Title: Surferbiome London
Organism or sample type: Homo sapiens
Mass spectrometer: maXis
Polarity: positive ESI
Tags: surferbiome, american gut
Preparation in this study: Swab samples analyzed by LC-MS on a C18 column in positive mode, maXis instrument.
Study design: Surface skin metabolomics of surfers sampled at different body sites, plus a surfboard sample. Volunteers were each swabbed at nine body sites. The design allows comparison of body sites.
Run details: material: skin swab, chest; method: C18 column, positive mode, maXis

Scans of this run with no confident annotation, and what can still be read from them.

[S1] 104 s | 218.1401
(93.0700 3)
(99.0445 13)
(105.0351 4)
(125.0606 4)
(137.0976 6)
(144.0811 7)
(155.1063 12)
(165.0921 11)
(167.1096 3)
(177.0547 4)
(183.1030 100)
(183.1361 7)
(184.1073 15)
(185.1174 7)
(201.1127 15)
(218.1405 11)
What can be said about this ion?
Best ion formula, uncertain: C10H20NO4+. A better scan would help confirm this.

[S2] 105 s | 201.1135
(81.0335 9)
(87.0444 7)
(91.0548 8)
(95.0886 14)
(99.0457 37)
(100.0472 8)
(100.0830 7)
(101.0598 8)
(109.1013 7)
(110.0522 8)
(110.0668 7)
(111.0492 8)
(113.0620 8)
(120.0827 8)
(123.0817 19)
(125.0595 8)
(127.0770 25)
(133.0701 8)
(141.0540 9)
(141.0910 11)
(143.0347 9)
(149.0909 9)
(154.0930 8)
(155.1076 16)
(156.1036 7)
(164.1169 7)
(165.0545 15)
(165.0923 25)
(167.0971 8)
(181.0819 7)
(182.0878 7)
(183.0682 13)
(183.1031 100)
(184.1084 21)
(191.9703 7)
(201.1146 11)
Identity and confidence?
Best ion formula, uncertain: C10H17O4+. A better scan would help confirm this.

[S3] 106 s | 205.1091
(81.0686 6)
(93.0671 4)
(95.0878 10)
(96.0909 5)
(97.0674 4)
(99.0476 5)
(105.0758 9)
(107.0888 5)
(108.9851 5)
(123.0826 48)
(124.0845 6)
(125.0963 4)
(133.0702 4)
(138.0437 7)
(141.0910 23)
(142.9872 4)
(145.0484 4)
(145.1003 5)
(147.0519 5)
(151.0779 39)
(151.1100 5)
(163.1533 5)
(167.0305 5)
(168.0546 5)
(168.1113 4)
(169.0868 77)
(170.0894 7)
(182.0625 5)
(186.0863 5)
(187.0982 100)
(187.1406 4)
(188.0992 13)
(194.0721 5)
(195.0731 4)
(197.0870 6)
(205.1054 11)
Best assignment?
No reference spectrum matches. No confident formula. Neutral losses: H2O to 187.0982, 2 H2O to 169.0868. By mass alone: 141.0910 C8H13O2+.

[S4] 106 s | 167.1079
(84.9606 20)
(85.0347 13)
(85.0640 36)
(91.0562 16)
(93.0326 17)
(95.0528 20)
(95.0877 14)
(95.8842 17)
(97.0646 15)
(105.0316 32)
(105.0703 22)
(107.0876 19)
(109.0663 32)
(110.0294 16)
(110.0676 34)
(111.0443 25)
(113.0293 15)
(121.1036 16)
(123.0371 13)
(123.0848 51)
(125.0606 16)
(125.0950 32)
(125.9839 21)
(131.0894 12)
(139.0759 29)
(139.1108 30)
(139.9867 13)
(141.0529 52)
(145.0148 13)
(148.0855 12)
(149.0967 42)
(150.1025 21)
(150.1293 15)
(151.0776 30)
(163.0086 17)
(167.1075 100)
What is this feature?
Best ion formula, uncertain: C10H15O2+. A better scan would help confirm this. Some main peaks are unassigned, so the spectrum may be mixed.

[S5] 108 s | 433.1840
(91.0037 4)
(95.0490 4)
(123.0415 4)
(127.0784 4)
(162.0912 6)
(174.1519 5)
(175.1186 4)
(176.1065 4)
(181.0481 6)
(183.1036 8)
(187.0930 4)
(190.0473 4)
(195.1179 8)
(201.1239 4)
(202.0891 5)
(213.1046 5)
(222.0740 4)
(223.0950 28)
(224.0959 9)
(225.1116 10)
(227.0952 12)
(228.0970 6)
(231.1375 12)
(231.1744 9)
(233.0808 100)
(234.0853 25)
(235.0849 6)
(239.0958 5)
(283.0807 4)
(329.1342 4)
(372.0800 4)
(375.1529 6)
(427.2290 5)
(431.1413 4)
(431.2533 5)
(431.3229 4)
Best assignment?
Best ion formula, uncertain: C21H30NaO8+. (p = 0.60).
Peak formulas, by exact mass: 95.0490 C6H7O+ | 123.0415 C5H8NaO2+ | 181.0481 C9H9O4+ | 187.0930 C7H16NaO4+ | 201.1239 C12H18NaO+ | 223.0950 C12H15O4+ | 225.1116 C12H17O4+ | 231.1375 C15H19O2+ | 231.1744 C16H23O+ | 233.0808 C13H13O4+ | 283.0807 C13H15O7+ (loss of C8H15NaO) | 329.1342 C17H22NaO5+ (loss of C4H8O3)

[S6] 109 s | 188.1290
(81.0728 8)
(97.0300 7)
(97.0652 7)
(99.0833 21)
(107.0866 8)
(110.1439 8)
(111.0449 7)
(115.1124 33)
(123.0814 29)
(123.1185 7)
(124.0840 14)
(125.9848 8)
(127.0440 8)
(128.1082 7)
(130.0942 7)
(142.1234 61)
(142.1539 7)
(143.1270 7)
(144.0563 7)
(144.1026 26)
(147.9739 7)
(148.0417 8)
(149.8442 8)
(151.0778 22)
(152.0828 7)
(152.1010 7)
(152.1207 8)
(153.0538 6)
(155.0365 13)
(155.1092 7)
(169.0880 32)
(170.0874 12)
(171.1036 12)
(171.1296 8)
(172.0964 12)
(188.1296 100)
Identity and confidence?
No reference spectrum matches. No confident formula. Neutral losses: CH2O2 to 142.1234, C2H4O2 to 128.1082, C3H9NO2 to 97.0652. By mass alone: 172.0964 C8H14NO3+, 97.0652 C6H9O+.

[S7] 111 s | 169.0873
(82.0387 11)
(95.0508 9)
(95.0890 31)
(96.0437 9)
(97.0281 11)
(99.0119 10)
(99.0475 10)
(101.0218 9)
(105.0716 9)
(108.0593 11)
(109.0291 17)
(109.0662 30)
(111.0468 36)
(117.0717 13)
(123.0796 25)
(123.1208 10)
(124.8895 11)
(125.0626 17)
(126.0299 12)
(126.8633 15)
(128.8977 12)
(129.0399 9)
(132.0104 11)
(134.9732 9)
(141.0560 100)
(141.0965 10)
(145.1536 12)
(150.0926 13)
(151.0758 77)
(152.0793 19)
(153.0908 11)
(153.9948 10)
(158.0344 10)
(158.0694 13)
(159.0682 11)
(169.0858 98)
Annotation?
Ion formula C9H13O3+; adduct and structure open. A better scan would help confirm this.

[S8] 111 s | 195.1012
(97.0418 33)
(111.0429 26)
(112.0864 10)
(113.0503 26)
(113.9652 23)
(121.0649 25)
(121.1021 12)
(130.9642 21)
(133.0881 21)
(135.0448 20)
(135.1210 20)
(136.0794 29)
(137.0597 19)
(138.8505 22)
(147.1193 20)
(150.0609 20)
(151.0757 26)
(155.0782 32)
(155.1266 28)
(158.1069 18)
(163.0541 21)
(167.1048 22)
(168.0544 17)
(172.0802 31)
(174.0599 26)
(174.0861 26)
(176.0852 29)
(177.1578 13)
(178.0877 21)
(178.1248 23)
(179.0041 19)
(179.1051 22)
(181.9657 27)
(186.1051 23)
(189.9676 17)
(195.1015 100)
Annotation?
Best ion formula, uncertain: C11H15O3+. Some main peaks are unassigned, so the spectrum may be mixed.

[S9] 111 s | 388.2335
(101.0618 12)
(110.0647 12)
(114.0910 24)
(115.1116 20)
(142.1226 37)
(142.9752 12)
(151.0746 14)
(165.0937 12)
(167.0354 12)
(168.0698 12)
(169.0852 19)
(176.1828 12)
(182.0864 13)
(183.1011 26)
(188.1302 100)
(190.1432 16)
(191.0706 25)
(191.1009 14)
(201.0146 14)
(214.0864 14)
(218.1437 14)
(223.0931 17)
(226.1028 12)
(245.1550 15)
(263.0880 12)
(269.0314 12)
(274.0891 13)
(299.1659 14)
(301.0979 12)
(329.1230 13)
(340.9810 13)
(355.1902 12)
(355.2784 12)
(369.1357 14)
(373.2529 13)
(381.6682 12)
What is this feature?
Best ion formula, uncertain: C19H34NO7+. Some main peaks are unassigned, so the spectrum may be mixed.

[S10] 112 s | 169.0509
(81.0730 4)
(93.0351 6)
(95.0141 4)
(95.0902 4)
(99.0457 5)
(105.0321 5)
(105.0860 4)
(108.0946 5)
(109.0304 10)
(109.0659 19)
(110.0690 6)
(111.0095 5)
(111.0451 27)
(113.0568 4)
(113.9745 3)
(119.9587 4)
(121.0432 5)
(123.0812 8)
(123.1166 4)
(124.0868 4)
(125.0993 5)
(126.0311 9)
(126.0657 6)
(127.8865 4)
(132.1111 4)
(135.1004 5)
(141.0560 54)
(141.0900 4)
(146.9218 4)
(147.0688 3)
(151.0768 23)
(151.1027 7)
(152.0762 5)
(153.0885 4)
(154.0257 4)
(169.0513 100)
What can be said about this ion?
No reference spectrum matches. No confident formula. Neutral losses: CO to 141.0560.

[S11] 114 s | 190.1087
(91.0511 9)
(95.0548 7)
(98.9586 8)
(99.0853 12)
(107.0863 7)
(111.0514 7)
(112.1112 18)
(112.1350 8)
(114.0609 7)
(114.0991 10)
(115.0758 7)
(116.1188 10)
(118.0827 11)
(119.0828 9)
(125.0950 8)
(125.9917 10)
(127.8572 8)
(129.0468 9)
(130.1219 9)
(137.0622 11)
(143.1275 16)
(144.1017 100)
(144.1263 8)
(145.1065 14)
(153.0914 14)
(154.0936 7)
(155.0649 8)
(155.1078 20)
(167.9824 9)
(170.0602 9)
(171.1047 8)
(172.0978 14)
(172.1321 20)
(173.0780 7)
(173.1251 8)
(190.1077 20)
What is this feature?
Best ion formula, uncertain: C8H16NO4+. A better scan would help confirm this.

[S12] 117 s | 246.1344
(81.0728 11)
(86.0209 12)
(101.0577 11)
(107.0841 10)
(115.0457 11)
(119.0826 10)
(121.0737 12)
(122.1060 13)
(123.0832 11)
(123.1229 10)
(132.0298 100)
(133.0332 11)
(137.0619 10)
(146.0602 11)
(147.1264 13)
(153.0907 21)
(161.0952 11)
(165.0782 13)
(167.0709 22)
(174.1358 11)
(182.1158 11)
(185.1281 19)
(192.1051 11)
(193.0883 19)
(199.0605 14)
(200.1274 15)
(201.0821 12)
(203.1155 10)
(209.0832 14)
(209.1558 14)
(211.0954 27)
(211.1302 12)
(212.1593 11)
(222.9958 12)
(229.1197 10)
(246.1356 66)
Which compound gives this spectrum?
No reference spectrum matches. No confident formula. Neutral losses: H2O + NH3 to 211.0954, CH2O2 to 200.1274.

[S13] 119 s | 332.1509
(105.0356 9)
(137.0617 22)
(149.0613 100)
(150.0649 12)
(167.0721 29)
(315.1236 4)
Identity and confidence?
Best ion formula, uncertain: C18H22NO5+. A better scan would help confirm this. Some main peaks are unassigned, so the spectrum may be mixed.

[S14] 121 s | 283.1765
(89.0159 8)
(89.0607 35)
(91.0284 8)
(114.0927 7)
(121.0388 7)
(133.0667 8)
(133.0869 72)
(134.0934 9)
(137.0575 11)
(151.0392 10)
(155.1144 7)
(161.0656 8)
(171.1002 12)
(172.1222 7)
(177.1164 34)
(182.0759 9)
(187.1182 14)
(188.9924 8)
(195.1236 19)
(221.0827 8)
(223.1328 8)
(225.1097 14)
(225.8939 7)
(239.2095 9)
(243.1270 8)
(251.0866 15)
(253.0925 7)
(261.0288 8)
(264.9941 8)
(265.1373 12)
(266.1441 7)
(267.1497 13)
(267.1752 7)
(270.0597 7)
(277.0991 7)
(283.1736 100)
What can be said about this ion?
Best ion formula, uncertain: C12H27O7+. A better scan would help confirm this.

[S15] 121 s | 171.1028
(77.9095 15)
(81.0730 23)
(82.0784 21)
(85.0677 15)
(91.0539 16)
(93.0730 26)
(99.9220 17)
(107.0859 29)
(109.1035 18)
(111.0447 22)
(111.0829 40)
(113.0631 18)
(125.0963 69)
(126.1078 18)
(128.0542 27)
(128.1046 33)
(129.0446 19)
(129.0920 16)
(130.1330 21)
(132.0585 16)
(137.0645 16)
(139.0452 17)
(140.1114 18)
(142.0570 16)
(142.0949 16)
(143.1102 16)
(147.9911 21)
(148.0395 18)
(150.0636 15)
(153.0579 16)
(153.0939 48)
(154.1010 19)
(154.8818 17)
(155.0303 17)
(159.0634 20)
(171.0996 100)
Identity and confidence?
Best ion formula, uncertain: C9H15O3+. A better scan would help confirm this. Some main peaks are unassigned, so the spectrum may be mixed.
